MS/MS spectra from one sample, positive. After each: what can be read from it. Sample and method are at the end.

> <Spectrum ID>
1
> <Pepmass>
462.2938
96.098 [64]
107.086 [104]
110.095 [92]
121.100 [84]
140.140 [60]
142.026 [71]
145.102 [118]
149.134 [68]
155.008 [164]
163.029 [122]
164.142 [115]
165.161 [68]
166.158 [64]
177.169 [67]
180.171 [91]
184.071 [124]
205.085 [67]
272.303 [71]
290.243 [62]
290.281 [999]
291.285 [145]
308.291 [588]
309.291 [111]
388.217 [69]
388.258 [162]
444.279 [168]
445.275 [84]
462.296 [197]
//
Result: Tentative composition C23H45NO6P+. This scan alone may not settle the call. Estimated probability 0.87. Observed at 353 s.
Annotated peaks: m/z 107.086 C8H11+; m/z 110.095 C7H12N+; m/z 121.100 C9H13+; m/z 142.026 C2H9NO4P+; m/z 145.102 C11H13+; m/z 155.008 C3H8O5P+; m/z 164.142 C11H18N+; m/z 166.158 C11H20N+; m/z 205.085 C12H13O3+; m/z 290.281 C20H36N+ loss of C3H9O6P; m/z 308.291 C20H38NO+ loss of C3H7O5P; m/z 388.258 C20H39NO4P+ loss of C3H6O2; m/z 462.296 C23H45NO6P+ (precursor)

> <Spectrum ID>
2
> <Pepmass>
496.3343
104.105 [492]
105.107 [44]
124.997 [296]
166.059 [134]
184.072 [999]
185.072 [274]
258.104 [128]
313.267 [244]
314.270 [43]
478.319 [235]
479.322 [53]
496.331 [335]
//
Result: Composition C24H51NO7P+; not identified further. This scan alone may not settle the call. Estimated probability 0.94. Observed at 353 s.
Annotated peaks: m/z 104.105 C5H14NO+; m/z 496.331 C24H51NO7P+ (precursor)

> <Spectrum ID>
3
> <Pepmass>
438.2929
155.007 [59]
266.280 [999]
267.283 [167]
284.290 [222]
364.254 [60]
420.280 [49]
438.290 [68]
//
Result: Composition C21H45NO6P+; not identified further. This scan alone may not settle the call. Observed at 367 s.

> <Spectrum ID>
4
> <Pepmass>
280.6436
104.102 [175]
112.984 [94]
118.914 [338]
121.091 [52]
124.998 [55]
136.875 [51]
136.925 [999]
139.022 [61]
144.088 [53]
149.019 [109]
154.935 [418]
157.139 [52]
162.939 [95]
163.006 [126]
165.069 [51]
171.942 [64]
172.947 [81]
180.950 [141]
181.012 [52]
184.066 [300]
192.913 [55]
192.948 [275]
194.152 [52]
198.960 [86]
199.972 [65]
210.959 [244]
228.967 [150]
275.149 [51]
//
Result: Reads as inorganic or metal-containing ion. Estimated probability 0.80. Observed at 374 s.

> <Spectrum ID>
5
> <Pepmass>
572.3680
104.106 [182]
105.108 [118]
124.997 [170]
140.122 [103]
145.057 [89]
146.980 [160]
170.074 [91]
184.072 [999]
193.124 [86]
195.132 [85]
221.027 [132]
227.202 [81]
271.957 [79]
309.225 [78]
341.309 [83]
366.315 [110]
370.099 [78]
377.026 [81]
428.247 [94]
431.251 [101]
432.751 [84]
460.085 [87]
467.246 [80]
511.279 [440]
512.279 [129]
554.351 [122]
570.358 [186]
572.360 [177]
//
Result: C30H55NO7P+; most likely C30H54NO7P as [M+H]+. No structure assigned. Observed at 387 s.

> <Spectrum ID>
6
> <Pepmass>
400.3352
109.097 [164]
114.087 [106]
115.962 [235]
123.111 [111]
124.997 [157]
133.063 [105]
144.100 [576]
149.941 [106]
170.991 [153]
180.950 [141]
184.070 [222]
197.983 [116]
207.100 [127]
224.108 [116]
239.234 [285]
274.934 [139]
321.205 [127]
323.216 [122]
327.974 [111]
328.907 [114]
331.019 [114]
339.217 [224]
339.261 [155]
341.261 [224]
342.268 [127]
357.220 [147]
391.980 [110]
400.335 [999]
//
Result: Precursor loses C3H9N to 341.261. Observed at 399 s.

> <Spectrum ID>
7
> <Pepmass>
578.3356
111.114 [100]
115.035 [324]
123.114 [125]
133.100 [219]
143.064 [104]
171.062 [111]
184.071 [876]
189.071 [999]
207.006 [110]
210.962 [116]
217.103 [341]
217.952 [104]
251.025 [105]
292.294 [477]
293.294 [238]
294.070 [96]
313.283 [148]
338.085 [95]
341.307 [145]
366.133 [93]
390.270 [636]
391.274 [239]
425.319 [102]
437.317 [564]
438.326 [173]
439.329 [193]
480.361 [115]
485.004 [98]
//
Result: Precursor loses H3PO4 to 480.361, C2H8NO4P to 437.317. Observed at 399 s.

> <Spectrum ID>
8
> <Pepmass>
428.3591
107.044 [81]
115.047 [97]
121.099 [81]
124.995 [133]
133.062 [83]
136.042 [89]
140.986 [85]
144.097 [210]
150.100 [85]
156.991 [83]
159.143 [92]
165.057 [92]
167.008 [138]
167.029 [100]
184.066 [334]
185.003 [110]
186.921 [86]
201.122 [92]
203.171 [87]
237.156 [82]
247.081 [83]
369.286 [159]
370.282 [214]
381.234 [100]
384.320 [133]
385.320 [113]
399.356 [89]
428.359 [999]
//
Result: Precursor loses C3H9N to 369.286. Observed at 460 s.

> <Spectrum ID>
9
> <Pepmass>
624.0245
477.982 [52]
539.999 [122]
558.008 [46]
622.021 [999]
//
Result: Reads as inorganic or metal-containing ion. This scan alone may not settle the call. Estimated probability 0.69. Observed at 485 s.

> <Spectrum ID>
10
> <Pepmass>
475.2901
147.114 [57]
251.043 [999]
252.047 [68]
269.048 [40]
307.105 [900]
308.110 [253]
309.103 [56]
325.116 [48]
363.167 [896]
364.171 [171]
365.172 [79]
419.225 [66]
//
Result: Tentative composition C28H40N2NaO3+. This scan alone may not settle the call. Estimated probability 0.67. Observed at 488 s.
Annotated peaks: m/z 307.105 C16H16N2NaO3+ loss of C12H24; m/z 363.167 C20H24N2NaO3+ loss of C8H16; m/z 419.225 C24H32N2NaO3+ loss of C4H8

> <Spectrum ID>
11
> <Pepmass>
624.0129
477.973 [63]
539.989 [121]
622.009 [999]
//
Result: Reads as inorganic or metal-containing ion. Estimated probability 0.80. Observed at 493 s.

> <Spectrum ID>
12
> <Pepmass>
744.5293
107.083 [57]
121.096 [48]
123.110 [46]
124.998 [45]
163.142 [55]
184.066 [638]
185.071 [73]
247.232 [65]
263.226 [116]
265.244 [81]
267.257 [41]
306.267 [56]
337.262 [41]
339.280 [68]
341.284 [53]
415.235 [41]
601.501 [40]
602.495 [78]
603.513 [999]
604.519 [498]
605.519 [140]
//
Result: Precursor loses C2H8NO4P to 603.513. Low-mass fragments fit 163.142 C7H19N2O2+. Observed at 502 s.

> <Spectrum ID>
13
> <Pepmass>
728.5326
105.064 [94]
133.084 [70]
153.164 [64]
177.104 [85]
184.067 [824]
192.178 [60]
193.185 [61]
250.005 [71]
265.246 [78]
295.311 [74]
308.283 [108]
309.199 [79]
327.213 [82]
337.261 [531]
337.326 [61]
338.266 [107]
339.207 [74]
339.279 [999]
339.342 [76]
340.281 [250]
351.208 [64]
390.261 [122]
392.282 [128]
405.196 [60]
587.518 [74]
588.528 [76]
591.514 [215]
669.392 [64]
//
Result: Low-mass fragments fit 153.164 C11H21+, 105.064 C3H9N2O2+. Observed at 506 s.

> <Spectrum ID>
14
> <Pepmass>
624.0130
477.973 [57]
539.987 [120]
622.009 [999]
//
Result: Reads as inorganic or metal-containing ion. Estimated probability 0.80. Observed at 511 s.

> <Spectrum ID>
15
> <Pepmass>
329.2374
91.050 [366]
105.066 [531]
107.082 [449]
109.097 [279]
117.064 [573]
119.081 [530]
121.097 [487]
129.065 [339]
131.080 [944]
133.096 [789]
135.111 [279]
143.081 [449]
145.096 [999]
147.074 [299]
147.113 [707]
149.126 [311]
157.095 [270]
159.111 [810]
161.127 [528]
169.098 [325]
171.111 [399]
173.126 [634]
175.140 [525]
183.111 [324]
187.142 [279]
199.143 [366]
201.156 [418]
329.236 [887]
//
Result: Low-mass fragments fit 135.111 C5H15N2O2+, 117.064 C4H9N2O2+. Observed at 511 s.

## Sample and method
Organism or sample type: Homo sapiens
Mass spectrometer: maXis
Preparation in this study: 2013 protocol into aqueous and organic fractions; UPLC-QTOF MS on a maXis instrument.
Method: organic extract, maXis
Material: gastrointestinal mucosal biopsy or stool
Data set: Human dataset
